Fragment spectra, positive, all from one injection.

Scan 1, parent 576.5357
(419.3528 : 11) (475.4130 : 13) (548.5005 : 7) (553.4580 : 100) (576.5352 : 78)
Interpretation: Best ion formula, uncertain: C37H70NO3+. This scan alone may not settle the call. It comes off at 8.2 min.

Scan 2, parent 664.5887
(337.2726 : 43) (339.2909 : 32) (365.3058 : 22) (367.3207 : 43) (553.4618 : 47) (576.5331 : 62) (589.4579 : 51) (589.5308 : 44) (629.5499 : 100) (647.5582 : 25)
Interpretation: Composition C41H78NO5+; not identified further. This scan alone may not settle the call. Estimated probability 0.97. It comes off at 8.2 min.
Annotated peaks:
- 337.2726: C21H37O3+
- 339.2909: C21H39O3+
- 365.3058: C23H41O3+
- 367.3207: C23H43O3+
- 576.5331: C37H70NO3+ (C4H8O2 lost)
- 629.5499: C41H73O4+ (H2O + NH3 lost)
- 647.5582: C41H75O5+ (NH3 lost)

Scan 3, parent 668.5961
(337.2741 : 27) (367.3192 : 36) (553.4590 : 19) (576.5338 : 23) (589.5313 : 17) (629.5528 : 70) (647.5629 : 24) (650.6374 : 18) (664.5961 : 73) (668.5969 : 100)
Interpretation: Composition C42H79NNaO3+; not identified further. This scan alone may not settle the call. It comes off at 8.2 min.

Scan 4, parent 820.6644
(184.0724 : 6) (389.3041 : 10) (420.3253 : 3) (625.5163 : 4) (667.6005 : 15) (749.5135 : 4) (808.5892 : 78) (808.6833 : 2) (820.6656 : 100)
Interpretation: Composition C47H91NNaO8+; not identified further. This ion alone may not settle the call. It comes off at 8.2 min.

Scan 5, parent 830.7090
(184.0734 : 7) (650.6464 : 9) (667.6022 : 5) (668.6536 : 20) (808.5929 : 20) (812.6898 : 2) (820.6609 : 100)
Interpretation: Best ion formula, uncertain: C48H96NO9+. Some main peaks are unassigned, so the spectrum may be mixed. It comes off at 8.2 min.

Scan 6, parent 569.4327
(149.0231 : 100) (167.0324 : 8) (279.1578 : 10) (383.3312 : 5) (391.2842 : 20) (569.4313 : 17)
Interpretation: Composition C35H62KO3+; not identified further. This ion alone may not settle the call. It comes off at 8.3 min.

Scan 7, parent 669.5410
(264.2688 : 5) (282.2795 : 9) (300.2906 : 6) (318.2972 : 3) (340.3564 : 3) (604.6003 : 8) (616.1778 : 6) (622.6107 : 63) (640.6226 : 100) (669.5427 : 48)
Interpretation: Reads as inorganic or metal-containing ion. Estimated probability 0.80. It comes off at 8.3 min.

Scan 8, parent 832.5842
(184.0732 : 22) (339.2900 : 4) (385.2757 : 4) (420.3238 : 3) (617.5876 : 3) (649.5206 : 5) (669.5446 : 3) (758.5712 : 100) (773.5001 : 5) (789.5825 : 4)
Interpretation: Best ion formula, uncertain: C48H83NO8P+. It comes off at 8.3 min.

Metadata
Organism: Mus musculus
Study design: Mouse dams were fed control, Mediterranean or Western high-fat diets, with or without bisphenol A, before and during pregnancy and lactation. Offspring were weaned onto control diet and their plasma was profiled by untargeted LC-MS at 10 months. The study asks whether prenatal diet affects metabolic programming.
Material: plasma
Treatment: maternal Western high-fat diet, no BPA
Time: 10 months
Project: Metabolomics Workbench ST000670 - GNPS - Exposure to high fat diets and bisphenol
